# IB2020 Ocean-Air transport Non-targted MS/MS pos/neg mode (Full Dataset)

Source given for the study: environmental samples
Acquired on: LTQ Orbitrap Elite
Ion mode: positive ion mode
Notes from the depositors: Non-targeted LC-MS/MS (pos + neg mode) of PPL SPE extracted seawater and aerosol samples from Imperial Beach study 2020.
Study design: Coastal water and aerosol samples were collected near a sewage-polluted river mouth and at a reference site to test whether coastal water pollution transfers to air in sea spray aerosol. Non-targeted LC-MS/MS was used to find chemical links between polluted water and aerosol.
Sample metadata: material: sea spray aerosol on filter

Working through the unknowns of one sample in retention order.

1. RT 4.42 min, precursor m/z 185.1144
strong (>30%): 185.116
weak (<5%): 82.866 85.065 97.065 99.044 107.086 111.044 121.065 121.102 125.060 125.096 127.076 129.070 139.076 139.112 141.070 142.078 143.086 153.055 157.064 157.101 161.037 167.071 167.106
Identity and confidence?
Fragments with one fitting formula: 125.060 C7H9O2+, 111.044 C6H7O2+.

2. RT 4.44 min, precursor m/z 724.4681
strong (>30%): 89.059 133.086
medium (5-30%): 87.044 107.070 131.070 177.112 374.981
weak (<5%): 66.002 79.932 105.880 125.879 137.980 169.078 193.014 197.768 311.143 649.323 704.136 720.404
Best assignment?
Tentative composition C32H70NO16+.
Annotated peaks: 87.044 = C4H7O2+; 89.059 = C4H9O2+; 107.070 = C4H11O3+; 131.070 = C6H11O3+; 133.086 = C6H13O3+; 177.112 = C8H17O4+; 311.143 = C23H19O+
Chance of each structure for C32H66O16 [M+NH4]+: OCCOCCOCCOCCOCCOCCOCCOCCCCOCCOCCOCCOCCOCCOCCOCCO (in silico) 0.11; CCOCCOCCOCCOCCOCCOCCOCCOCCOCCOCCOCCOCCOCCOCCOCCO 0.04; not listed 0.85

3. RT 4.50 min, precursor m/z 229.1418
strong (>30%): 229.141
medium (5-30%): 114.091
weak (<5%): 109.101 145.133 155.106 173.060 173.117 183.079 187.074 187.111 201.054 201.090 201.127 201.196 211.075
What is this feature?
Fragments with one fitting formula: 173.117 C9H17O3+, 155.106 C9H15O2+, 109.101 C8H13+.

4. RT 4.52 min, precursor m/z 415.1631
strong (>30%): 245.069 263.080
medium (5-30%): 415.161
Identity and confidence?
Likely metal adduct ion.

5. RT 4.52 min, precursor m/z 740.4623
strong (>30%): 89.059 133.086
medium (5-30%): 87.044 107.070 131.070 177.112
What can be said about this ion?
Likely HO-PEG16-OH, OCCOCCOCCOCCOCCOCCOCCOCCOCCOCCOCCOCCOCCOCCOCCOCCO (C32H66O17, [M+NH4]+). Likely class: Organooxygen compounds.
Annotated peaks: 87.044 = C4H7O2+; 89.059 = C4H9O2+; 107.070 = C4H11O3+; 131.070 = C6H11O3+; 133.086 = C6H13O3+; 177.112 = C8H17O4+
Chance of each structure for C32H66O17 [M+NH4]+: HO-PEG16-OH, OCCOCCOCCOCCOCCOCCOCCOCCOCCOCCOCCOCCOCCOCCOCCOCCO 0.84; not listed 0.16

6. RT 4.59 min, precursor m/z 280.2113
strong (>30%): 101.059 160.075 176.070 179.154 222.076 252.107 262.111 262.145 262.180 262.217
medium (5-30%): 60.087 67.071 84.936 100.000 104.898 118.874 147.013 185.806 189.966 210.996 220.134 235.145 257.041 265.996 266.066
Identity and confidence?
Tentative composition C13H30NO5+. This spectrum alone may not be enough to confirm it.

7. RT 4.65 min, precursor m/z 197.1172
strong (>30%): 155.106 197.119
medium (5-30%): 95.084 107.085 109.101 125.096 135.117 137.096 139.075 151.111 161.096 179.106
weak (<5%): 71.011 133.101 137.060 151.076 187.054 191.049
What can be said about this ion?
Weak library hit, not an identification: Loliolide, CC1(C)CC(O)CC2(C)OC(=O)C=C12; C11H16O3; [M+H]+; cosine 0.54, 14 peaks. Candidate ion formulas, none certain: C11H17O3+ (73% of fragment height). If C11H17O3+: main product ions: 179.106 C11H15O2+, 161.096 C11H13O+, 155.106 C9H15O2+, 151.111 C10H15O+, 151.076 C9H11O2+, 139.075 C8H11O2+, 137.096 C9H13O+, 137.060 C8H9O2+, 135.117 C10H15+, 133.101 C10H13+, 125.096 C8H13O+, 109.101 C8H13+, 107.085 C8H11+. Losses from the precursor: H2O to 179.106, C2H2O to 155.106, CH2O2 to 151.111, C2H4O2 to 137.096.

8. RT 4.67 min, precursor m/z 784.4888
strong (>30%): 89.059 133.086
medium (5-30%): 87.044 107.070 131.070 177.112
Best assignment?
Likely HO-PEG17-OH, OCCOCCOCCOCCOCCOCCOCCOCCOCCOCCOCCOCCOCCOCCOCCOCCOCCO (C34H70O18, [M+NH4]+). Likely class: Organooxygen compounds.
Annotated peaks: 87.044 = C4H7O2+; 89.059 = C4H9O2+; 107.070 = C4H11O3+; 131.070 = C6H11O3+; 133.086 = C6H13O3+; 177.112 = C8H17O4+
Chance of each structure for C34H70O18 [M+NH4]+: HO-PEG17-OH, OCCOCCOCCOCCOCCOCCOCCOCCOCCOCCOCCOCCOCCOCCOCCOCCOCCO 0.87; not listed 0.13

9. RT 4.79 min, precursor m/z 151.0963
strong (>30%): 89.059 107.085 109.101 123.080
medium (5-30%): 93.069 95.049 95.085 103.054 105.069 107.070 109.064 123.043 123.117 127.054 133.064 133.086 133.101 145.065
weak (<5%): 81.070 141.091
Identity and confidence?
Ion formula C6H15O4+; adduct and structure open. May be an in-source fragment.

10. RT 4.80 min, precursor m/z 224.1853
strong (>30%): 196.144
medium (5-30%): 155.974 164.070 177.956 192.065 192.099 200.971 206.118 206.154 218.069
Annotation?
Tentative composition C10H26NO4+. This ion alone may not settle the call.

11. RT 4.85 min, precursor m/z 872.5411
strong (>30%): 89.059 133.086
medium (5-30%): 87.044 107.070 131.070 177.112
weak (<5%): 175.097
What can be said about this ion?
Likely OCCOCCOCCOCCOCCOCCOCCOCCOCCOCCOCCOCCOCCOCCOCCOCCOCCOCCOCCO (C38H78O20, [M+NH4]+). Likely class: Organooxygen compounds.
Annotated peaks: 87.044 = C4H7O2+; 89.059 = C4H9O2+; 107.070 = C4H11O3+; 131.070 = C6H11O3+; 133.086 = C6H13O3+; 175.097 = C8H15O4+; 177.112 = C8H17O4+
Chance of each structure for C38H78O20 [M+NH4]+: OCCOCCOCCOCCOCCOCCOCCOCCOCCOCCOCCOCCOCCOCCOCCOCCOCCOCCOCCO 0.73; not listed 0.27

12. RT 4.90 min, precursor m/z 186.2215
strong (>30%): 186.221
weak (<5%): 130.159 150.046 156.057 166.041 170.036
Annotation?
Ion formula C12H28N+; adduct and structure open.

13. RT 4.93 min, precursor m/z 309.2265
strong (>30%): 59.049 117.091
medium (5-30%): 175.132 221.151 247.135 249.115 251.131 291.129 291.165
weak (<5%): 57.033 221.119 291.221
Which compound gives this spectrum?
Tentatively PPG (5), CC(O)COC(C)COC(C)COC(C)COC(C)CO or a related isomer (C15H32O6, [M+H]+). A better scan would help confirm this.
Annotated peaks: 57.033 = C3H5O+; 59.049 = C3H7O+; 117.091 = C6H13O2+; 175.132 = C9H19O3+
Chance of each structure for C15H32O6 [M+H]+: PPG (5), CC(O)COC(C)COC(C)COC(C)COC(C)CO 0.47; CC(O)COC(C)COCC(C)OCC(C)OCC(C)O 0.07; CC(O)COCC(C)OC(C)COCC(C)OC(C)CO 0.03; not listed 0.43

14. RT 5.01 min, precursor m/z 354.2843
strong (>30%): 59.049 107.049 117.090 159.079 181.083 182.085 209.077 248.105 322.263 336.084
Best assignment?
Ion formula C17H40NO6+; adduct and structure open. A better scan would help confirm this.

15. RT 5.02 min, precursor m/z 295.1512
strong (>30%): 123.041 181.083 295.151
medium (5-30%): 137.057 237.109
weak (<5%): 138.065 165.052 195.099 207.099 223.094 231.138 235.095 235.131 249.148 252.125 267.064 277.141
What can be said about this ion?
Tentative composition C14H24NaO5+.
Annotated peaks: 123.041 = C5H8NaO2+; 137.057 = C6H10NaO2+; 165.052 = C7H10NaO3+; 181.083 = C8H14NaO3+; 195.099 = C9H16NaO3+; 207.099 = C10H16NaO3+; 223.094 = C10H16NaO4+; 237.109 = C11H18NaO4+; 295.151 = precursor

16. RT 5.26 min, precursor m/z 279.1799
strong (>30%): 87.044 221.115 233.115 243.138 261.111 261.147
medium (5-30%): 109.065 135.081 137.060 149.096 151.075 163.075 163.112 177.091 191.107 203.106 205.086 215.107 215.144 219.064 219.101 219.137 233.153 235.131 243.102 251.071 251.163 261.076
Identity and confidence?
Ion formula C13H27O6+; adduct and structure open. A better scan would help confirm this.

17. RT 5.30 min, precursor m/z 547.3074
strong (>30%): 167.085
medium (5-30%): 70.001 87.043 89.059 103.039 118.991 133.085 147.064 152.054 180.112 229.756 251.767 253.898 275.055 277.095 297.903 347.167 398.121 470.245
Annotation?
Fragments with one fitting formula: 103.039 C4H7O3+, 89.059 C4H9O2+, 87.043 C4H7O2+. Often a marker: 89.059 (polyethylene glycol unit); isomers are possible.

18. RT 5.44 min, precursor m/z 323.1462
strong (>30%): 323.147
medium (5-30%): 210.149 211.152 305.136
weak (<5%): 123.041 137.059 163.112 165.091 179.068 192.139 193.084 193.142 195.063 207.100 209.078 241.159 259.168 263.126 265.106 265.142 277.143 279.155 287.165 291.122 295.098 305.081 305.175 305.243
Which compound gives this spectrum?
Tentative composition C15H24NaO6+. A better scan would help confirm this.

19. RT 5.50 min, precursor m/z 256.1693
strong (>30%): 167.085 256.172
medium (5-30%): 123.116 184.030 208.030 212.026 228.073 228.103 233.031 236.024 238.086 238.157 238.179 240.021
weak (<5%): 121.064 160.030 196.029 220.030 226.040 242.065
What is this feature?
Candidate ion formulas, none certain: C17H22NO+ (26% of fragment height). Fragments with one fitting formula: 123.116 C9H15+.
